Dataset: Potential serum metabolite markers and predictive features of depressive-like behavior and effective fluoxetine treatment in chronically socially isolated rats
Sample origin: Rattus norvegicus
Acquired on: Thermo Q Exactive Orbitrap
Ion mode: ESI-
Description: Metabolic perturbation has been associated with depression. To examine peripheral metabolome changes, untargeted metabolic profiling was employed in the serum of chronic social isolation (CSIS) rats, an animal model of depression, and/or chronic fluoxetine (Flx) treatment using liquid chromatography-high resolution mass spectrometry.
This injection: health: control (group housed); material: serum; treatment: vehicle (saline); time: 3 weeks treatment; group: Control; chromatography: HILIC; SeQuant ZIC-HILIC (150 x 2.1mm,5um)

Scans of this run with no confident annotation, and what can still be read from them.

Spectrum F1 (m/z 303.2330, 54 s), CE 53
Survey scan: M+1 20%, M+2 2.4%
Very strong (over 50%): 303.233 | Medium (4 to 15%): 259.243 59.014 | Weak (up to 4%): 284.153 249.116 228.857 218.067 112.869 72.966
Ion formula C20H31O2-; adduct and structure open. A better scan would help confirm this.

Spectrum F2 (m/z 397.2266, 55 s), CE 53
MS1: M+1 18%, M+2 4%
Very strong (over 50%): 397.227 [C18H37O7S- precursor] 96.961 [HO4S-] | Strong (15 to 50%): 95.953 79.958 | Weak (up to 4%): 333.235 122.977
[M-H]- of C18H38O7S; a weak lead is 2-[2-(2-dodecoxyethoxy)ethoxy]ethyl hydrogen sulfate, CCCCCCCCCCCCOCCOCCOCCOS(=O)(=O)O or something close to it.
Ranked candidates for C18H38O7S [M-H]-: 2-[2-(2-dodecoxyethoxy)ethoxy]ethyl hydrogen sulfate, CCCCCCCCCCCCOCCOCCOCCOS(=O)(=O)O: 58% | none of these: 42%

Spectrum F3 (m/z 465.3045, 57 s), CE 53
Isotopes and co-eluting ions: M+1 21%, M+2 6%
Very strong (over 50%): 96.961 [HO4S-] | Medium (4 to 15%): 386.953 173.148 91.976 79.958
[M-H]- of C27H46O4S; a weak lead is cholesterol sulfate, CC(C)CCCC(C)C1CCC2C3CC=C4CC(OS(=O)(=O)O)CCC4(C)C3CCC12C or something close to it.
Ranked candidates for C27H46O4S [M-H]-: cholesterol sulfate, CC(C)CCCC(C)C1CCC2C3CC=C4CC(OS(=O)(=O)O)CCC4(C)C3CCC12C: 34% | none of these: 66%

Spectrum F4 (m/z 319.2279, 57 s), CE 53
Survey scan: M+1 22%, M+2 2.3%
Very strong (over 50%): 319.228 [C20H31O3- precursor] | Strong (15 to 50%): 301.218 [C20H29O2-] 115.042 59.014 [C2H3O2-] | Medium (4 to 15%): 257.228 [C19H29-] 203.181 [C15H23-] 179.109 [C11H15O2-] 57.034 [C3H5O-] | Weak (up to 4%): 229.196 208.788 169.989 167.109 151.862 107.088 96.064 88.105 71.014 [C3H3O2-] 69.035 64.991
A weak lead: FA 20:4;O, C20H32O3, [M-H]-.

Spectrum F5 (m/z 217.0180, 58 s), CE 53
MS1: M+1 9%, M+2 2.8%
Very strong (over 50%): 137.062 [C8H9O2-] | Strong (15 to 50%): 217.018 [C8H9O5S- precursor] 122.039 79.958 | Weak (up to 4%): 137.027 80.965
Ion C8H9O5S-, likely [M-H]- of C8H10O5S; structure open. Class: Organic sulfuric acids and derivatives.
Ranked candidates for C8H10O5S [M-H]-: 2-methoxy-4-methylphenol sulfate, COc1cc(C)ccc1OS(=O)(=O)O: 22% | none of these: 78%

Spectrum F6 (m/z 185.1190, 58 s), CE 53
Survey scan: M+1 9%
Very strong (over 50%): 185.119 [C10H17O3- precursor] 141.130 [C9H17O-] 113.099 85.066 [C5H9O-] 59.014 [C2H3O2-] | Medium (4 to 15%): 69.035 [C4H5O-] 57.034 [C3H5O-] | Weak (up to 4%): 53.949
A weak lead: FA 10:1;O, C10H18O3, [M-H]-.

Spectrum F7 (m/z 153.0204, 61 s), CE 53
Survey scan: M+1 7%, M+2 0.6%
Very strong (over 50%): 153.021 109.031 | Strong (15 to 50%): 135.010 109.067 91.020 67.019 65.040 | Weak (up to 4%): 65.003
Ion C7H5O4-, likely [M-H]- of C7H6O4; structure open.

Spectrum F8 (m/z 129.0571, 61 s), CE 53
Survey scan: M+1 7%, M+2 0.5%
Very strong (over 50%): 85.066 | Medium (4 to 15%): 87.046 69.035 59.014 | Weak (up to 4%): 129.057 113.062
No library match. No confident formula.

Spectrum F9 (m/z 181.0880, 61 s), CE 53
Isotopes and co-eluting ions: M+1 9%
Very strong (over 50%): 137.098 [C9H13O-] | Strong (15 to 50%): 181.088 [C10H13O3- precursor] | Medium (4 to 15%): 69.035 [C4H5O-] | Weak (up to 4%): 68.098 57.976
Ion C10H13O3-, likely [M-H]- of C10H14O3; structure open.

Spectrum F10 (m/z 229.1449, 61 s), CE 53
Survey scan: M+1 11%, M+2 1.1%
Very strong (over 50%): 229.145 [C12H21O4- precursor] | Strong (15 to 50%): 211.135 [C12H19O3-] 167.145 [C11H19O-] | Medium (4 to 15%): 210.171 57.057
Ion C12H21O4-, likely [M-H]- of C12H22O4; structure open. A better scan would help confirm this.
Ranked candidates for C12H22O4 [M-H]-: Dodecanedioic acid, O=C(O)CCCCCCCCCCC(=O)O: 18% | none of these: 82%

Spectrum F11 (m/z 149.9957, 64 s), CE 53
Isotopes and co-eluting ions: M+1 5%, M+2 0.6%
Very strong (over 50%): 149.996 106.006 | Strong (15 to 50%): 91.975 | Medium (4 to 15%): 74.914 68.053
Tentative composition C3H5NO4P-.

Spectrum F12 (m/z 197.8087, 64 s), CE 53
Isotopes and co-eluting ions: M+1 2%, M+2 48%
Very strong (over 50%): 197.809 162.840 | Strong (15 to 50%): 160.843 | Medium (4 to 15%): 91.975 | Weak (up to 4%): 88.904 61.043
Reads as inorganic or metal-containing ion. A better scan would help confirm this.

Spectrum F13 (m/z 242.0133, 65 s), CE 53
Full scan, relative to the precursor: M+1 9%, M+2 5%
Very strong (over 50%): 162.057 [C9H8NO2-] | Strong (15 to 50%): 242.014 [C9H8NO5S- precursor] 120.047 | Medium (4 to 15%): 160.041 [C9H6NO2-] 134.063 132.047 [C8H6NO-] | Weak (up to 4%): 144.047 108.047 79.958
Ion C9H8NO5S-, likely [M-H]- of C9H9NO5S; structure open. Class: Organic sulfuric acids and derivatives.
Ranked candidates for C9H9NO5S [M-H]-: O=C1CCc2c(cccc2OS(=O)(=O)O)N1 (in silico): 14% | O=C1CCc2cccc(OS(=O)(=O)O)c2N1 (in silico): 3% | none of these: 83%

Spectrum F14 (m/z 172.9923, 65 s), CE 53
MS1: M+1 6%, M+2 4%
Very strong (over 50%): 93.035 [C6H5O-] | Strong (15 to 50%): 172.992 [C6H5O4S- precursor] | Medium (4 to 15%): 79.958 | Weak (up to 4%): 65.040
Ion C6H5O4S-, likely [M-H]- of C6H6O4S; structure open.
Ranked candidates for C6H6O4S [M-H]-: O-phenolsulfonic acid, O=S(=O)(O)c1ccccc1O: 20% | Phenylsulfate, O=S(=O)(O)Oc1ccccc1: 18% | Phenolsulfonic acid, O=S(=O)(O)c1ccc(O)cc1: 9% | m-Phenolsulfonic acid, O=S(=O)(O)c1cccc(O)c1: 9% | 4-oxocyclohexa-1,5-diene-1-sulfonic acid, O=C1C=CC(S(=O)(=O)O)=CC1: 8% | none of these: 36%

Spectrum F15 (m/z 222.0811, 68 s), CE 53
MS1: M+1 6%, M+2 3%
Very strong (over 50%): 222.081 [C8H16NO4S- precursor] 79.958 | Medium (4 to 15%): 136.135 110.866 97.892 80.966 [HO3S-]
Tentative composition C8H16NO4S-. A better scan would help confirm this.

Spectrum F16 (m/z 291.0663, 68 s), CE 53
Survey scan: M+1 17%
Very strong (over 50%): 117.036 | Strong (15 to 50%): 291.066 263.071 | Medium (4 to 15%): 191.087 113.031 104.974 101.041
Likely Polyporic acid, O=C1C(O)=C(c2ccccc2)C(=O)C(O)=C1c1ccccc1 (C18H12O4, [M-H]-). Much of the strong signal is not assigned to this ion.
